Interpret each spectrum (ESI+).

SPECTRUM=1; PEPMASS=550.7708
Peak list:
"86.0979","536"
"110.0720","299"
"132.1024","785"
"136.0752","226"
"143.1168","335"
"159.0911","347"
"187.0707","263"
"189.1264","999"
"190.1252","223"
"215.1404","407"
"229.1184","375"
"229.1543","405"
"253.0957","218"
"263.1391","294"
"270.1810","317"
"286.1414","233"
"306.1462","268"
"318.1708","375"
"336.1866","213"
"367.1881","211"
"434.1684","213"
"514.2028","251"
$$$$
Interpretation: Low-mass fragments fit 159.0911 C10H11N2+, 132.1024 C6H14NO2+. Possible markers: 159.0911 (tryptophan immonium). RT = 4.1 min

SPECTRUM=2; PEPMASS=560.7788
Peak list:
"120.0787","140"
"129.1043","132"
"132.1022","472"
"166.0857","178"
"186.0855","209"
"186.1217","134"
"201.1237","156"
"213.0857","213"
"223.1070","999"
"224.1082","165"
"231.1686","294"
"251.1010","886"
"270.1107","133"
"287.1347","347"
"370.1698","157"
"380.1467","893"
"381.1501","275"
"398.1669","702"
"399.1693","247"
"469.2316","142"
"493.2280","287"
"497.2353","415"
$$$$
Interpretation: Low-mass fragments fit 132.1022 C6H14NO2+. RT = 4.1 min

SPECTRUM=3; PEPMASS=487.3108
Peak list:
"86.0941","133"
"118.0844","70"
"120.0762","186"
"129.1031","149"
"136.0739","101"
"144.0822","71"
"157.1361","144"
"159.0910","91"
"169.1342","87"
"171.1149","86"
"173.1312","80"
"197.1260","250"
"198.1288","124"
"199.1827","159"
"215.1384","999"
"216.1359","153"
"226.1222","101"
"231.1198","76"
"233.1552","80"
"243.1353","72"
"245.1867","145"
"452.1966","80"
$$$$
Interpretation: Tentative composition C23H43N4O7+. RT = 4.1 min.
Peaks:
- m/z 120.0762 C3H10N3O2+
- m/z 136.0739 C6H8N4+•
- m/z 159.0910 C10H11N2+
- m/z 173.1312 C13H17+
- m/z 215.1384 C10H19N2O3+
- m/z 226.1222 C15H16NO+
- m/z 245.1867 C15H23N3+•

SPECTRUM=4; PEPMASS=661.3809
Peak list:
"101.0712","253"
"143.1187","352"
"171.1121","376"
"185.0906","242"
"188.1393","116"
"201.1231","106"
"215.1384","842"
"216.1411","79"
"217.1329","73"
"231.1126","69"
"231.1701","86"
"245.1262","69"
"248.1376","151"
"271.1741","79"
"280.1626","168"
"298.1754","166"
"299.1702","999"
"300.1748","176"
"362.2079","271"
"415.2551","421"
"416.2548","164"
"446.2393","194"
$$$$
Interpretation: Low-mass fragments fit 101.0712 C4H9N2O+. RT = 4.1 min

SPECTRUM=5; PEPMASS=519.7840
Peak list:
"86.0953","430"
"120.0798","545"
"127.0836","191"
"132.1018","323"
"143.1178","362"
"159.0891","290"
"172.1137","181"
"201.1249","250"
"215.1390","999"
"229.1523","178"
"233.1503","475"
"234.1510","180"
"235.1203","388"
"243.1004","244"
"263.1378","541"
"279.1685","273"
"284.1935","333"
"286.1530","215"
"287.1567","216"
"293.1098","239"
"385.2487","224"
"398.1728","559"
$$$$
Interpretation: Low-mass fragments fit 143.1178 C7H15N2O+, 132.1018 C6H14NO2+, 120.0798 C8H10N+, 86.0953 C5H12N+. Possible markers: 120.0798 (phenylalanine immonium), 86.0953 (leucine or isoleucine immonium). RT = 4.1 min

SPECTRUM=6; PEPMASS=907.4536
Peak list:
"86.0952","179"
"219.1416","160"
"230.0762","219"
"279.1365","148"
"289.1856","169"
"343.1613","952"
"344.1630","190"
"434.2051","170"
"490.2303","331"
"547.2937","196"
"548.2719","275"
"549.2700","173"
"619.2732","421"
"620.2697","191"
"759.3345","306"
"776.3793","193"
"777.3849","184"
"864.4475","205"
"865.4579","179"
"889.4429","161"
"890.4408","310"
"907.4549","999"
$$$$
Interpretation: Neutral losses: H2O to 889.4429, HNCO to 864.4475. RT = 4.1 min

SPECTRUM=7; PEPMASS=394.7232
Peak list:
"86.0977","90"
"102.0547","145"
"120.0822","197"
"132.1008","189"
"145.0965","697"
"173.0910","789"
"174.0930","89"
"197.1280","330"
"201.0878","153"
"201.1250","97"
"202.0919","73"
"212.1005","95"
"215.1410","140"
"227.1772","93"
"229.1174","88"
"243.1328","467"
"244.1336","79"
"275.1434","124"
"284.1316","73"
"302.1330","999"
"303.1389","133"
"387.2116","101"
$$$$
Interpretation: Low-mass fragments fit 173.0910 C7H13N2O3+, 145.0965 C6H13N2O2+, 102.0547 C4H8NO2+. RT = 4.2 min

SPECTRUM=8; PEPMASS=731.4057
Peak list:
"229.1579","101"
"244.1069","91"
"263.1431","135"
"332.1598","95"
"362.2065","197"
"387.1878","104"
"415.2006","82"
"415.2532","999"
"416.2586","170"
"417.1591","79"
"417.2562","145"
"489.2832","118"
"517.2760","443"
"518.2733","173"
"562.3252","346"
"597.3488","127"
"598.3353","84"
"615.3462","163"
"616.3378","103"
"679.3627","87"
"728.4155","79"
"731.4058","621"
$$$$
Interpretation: Tentative composition C35H55N8O9+. A better scan would help confirm this. RT = 4.2 min.
Peaks:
- m/z 229.1579 C16H21O+
- m/z 244.1069 C13H14N3O2+
- m/z 263.1431 C19H19O+
- m/z 616.3378 C34H44N6O5+•
- m/z 731.4058 C35H55N8O9+ (precursor)

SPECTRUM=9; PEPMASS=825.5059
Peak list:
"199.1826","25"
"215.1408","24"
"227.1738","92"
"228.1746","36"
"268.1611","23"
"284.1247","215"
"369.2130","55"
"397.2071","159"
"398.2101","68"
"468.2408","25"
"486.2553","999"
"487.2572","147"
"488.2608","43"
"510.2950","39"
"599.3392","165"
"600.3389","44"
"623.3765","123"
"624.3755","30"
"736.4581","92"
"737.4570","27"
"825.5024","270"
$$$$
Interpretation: Tentative composition C39H69N8O11+. RT = 4.2 min.
Peaks:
- m/z 227.1738 C12H23N2O2+
- m/z 486.2553 C21H36N5O8+
- m/z 736.4581 C36H62N7O9+ (loss of C3H7NO2)
- m/z 825.5024 C39H69N8O11+ (precursor)

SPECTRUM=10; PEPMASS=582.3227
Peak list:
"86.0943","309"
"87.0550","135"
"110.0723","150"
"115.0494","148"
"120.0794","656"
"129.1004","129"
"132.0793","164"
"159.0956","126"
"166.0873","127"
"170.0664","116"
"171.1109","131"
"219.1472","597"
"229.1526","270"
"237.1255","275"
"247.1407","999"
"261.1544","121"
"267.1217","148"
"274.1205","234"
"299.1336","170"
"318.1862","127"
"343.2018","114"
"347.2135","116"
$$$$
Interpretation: Low-mass fragments fit 115.0494 C4H7N2O2+, 87.0550 C3H7N2O+. RT = 4.2 min

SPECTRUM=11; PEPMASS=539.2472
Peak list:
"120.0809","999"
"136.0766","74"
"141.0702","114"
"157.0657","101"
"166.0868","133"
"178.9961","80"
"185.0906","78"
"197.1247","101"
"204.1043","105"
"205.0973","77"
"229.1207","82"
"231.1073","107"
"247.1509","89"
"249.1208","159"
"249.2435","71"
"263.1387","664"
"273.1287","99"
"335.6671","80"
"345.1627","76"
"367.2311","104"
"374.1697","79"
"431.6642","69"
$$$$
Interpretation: Tentative composition C28H35N4O7+. A better scan would help confirm this. RT = 4.2 min.
Peaks:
- m/z 120.0809 C8H10N+
- m/z 141.0702 C11H9+
- m/z 166.0868 C9H12NO2+
- m/z 185.0906 C8H13N2O3+
- m/z 197.1247 C5H17N4O4+
- m/z 205.0973 C11H13N2O2+
- m/z 229.1207 C15H17O2+
- m/z 231.1073 C8H15N4O4+
- m/z 263.1387 C14H19N2O3+
- m/z 374.1697 C19H24N3O5+

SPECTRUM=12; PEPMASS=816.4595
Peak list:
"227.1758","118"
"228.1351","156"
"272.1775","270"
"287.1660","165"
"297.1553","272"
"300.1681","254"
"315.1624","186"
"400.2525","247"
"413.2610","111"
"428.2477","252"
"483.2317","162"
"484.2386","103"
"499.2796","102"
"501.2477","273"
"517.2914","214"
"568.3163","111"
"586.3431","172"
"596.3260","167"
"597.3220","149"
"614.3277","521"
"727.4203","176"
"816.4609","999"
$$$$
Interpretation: Tentative composition C39H62N9O10+. RT = 4.3 min.
Peaks:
- m/z 227.1758 C12H23N2O2+
- m/z 287.1660 C7H23N6O6+
- m/z 300.1681 C13H18N9+
- m/z 501.2477 C28H37O8+
- m/z 816.4609 C39H62N9O10+ (precursor)

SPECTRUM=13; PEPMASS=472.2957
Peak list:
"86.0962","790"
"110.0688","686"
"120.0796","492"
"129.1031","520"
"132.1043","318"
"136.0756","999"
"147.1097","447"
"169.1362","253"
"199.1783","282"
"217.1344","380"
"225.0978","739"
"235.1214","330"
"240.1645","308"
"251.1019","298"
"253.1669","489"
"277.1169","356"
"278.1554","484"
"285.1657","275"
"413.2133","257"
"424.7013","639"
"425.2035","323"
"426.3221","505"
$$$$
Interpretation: Low-mass fragments fit 136.0756 C8H10NO+, 120.0796 C8H10N+, 86.0962 C5H12N+. Possible markers: 136.0756 (tyrosine immonium), 120.0796 (phenylalanine immonium), 86.0962 (leucine or isoleucine immonium). RT = 4.3 min

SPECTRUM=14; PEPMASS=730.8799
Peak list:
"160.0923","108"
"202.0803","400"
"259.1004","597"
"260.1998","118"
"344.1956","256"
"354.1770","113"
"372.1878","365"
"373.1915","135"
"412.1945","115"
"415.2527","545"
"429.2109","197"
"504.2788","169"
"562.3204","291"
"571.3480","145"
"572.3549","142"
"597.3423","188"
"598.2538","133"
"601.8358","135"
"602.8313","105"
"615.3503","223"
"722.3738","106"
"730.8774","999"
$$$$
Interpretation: Neutral losses: C5H7NO3 to 601.8358. RT = 4.3 min

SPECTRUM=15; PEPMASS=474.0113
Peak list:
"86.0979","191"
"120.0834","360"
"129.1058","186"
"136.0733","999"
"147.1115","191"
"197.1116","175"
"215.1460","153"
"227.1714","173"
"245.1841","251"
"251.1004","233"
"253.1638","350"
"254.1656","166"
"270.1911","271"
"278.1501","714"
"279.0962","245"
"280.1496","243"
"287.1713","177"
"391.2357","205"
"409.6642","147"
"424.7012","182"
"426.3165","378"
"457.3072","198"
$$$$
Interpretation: Low-mass fragments fit 147.1115 C6H15N2O2+. RT = 4.3 min

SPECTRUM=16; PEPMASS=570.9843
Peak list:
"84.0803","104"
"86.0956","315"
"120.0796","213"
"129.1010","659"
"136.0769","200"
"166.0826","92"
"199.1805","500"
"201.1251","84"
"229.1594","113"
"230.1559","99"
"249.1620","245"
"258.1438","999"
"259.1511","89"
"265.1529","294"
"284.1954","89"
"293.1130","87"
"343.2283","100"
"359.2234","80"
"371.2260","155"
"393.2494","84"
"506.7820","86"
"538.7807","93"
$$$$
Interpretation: Low-mass fragments fit 120.0796 C8H10N+, 86.0956 C5H12N+, 84.0803 C5H10N+. Possible markers: 120.0796 (phenylalanine immonium), 86.0956 (leucine or isoleucine immonium). RT = 4.3 min

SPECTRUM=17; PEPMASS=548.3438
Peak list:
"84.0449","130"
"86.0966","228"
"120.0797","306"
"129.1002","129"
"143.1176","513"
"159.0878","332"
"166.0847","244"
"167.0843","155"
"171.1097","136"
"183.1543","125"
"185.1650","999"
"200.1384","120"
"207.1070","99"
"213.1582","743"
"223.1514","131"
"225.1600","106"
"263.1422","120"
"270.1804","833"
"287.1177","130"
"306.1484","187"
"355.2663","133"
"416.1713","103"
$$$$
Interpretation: Ion C28H46N5O6+, likely [M+H]+ of C28H45N5O6; structure open. Likely class: Polypeptides. A better scan would help confirm this. RT = 4.3 min.
Peaks:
- m/z 84.0449 C4H6NO+
- m/z 86.0966 C5H12N+
- m/z 120.0797 C8H10N+
- m/z 143.1176 C7H15N2O+
- m/z 159.0878 C5H11N4O2+
- m/z 166.0847 C7H10N4O+•
- m/z 167.0843 C13H11+
- m/z 185.1650 C10H21N2O+
- m/z 200.1384 C9H18N3O2+
- m/z 213.1582 C11H21N2O2+
- m/z 225.1600 C12H21N2O2+
- m/z 263.1422 C19H19O+
- m/z 270.1804 C13H24N3O3+
- m/z 287.1177 C19H15N2O+

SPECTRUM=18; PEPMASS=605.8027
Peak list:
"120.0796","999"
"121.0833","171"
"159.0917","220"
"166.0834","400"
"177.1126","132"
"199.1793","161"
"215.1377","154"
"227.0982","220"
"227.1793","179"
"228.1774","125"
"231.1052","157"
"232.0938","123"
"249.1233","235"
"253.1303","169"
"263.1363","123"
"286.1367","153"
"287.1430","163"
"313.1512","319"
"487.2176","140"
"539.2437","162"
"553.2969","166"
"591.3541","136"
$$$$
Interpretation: Low-mass fragments fit 159.0917 C10H11N2+, 120.0796 C8H10N+. Possible markers: 159.0917 (tryptophan immonium), 120.0796 (phenylalanine immonium). RT = 4.3 min

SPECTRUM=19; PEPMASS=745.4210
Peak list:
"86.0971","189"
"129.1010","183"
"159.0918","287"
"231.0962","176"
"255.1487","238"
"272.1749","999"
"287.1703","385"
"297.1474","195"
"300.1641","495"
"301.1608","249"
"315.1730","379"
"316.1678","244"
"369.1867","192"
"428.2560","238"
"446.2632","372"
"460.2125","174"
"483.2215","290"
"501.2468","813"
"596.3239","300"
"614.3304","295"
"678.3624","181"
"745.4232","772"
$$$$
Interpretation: Ion C36H57N8O9+, likely [M+H]+ of C36H56N8O9; structure open. Likely class: Polypeptides. A better scan would help confirm this. RT = 4.3 min.
Peaks:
- m/z 86.0971 C5H12N+
- m/z 129.1010 C6H13N2O+
- m/z 159.0918 C10H11N2+
- m/z 231.0962 C9H15N2O5+
- m/z 255.1487 C16H19N2O+
- m/z 272.1749 C16H22N3O+
- m/z 287.1703 C12H23N4O4+
- m/z 297.1474 C19H21O3+
- m/z 316.1678 C22H22NO+
- m/z 428.2560 C29H34NO2+
- m/z 460.2125 C17H30N7O8+
- m/z 483.2215 C25H31N4O6+
- m/z 596.3239 C35H42N5O4+
- m/z 678.3624 C35H48N7O7+ (loss of CH9NO2)
- m/z 745.4232 C36H57N8O9+ (precursor)

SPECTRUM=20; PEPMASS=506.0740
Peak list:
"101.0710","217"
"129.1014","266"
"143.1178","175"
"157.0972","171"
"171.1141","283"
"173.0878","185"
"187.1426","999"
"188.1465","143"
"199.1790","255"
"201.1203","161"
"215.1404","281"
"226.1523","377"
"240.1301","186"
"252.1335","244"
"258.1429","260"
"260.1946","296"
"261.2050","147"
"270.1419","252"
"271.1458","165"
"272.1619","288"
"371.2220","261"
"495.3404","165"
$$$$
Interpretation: Low-mass fragments fit 143.1178 C7H15N2O+, 101.0710 C4H9N2O+. RT = 4.4 min

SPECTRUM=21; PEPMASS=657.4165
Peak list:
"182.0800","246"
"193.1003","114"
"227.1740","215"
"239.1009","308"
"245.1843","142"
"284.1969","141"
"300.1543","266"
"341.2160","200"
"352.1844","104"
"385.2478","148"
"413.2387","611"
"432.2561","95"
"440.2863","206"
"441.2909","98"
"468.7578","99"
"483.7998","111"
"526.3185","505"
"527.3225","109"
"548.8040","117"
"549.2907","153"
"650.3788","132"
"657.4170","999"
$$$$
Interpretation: Tentative composition C31H57N6O9+. RT = 4.4 min.
Peaks:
- m/z 182.0800 C9H12NO3+
- m/z 193.1003 C15H13+
- m/z 227.1740 C12H23N2O2+
- m/z 245.1843 C12H25N2O3+
- m/z 284.1969 C14H26N3O3+
- m/z 300.1543 C13H22N3O5+
- m/z 413.2387 C19H33N4O6+
- m/z 657.4170 C31H57N6O9+ (precursor)
Candidates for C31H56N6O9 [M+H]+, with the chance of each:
- CCC(C)C(N)C(=O)NC(CCC(=O)O)C(=O)NCC(=O)NC(C(=O)NC(C(=O)NC(CC(C)C)C(=O)O)C(C)CC)C(C)CC (in silico): 0.05
- CCC(C)C(NC(=O)C(C)NC(=O)C(CC(C)C)NC(=O)C(CC(C)C)NC(=O)C(CC(=O)O)NC(=O)C(N)CC(C)C)C(=O)O: 0.05
- not listed: 0.90

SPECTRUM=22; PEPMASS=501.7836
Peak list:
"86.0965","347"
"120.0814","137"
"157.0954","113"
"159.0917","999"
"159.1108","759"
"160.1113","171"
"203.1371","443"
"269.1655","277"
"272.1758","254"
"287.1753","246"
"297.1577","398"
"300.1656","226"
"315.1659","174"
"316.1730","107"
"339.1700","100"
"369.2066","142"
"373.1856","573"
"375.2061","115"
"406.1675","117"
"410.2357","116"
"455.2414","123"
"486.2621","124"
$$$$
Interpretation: Low-mass fragments fit 159.0917 C10H11N2+, 86.0965 C5H12N+. Possible markers: 159.0917 (tryptophan immonium), 86.0965 (leucine or isoleucine immonium). RT = 4.4 min

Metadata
Sample origin: Homo sapiens
Instrument: maXis
Extract: ethyl acetate and methanol
Material: sputum
Clinical group: cystic fibrosis
Method: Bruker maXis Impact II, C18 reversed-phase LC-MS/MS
Data set: Longitudinal CF Sputum Samples
Tags: Cystic Fibrosis
MassIVE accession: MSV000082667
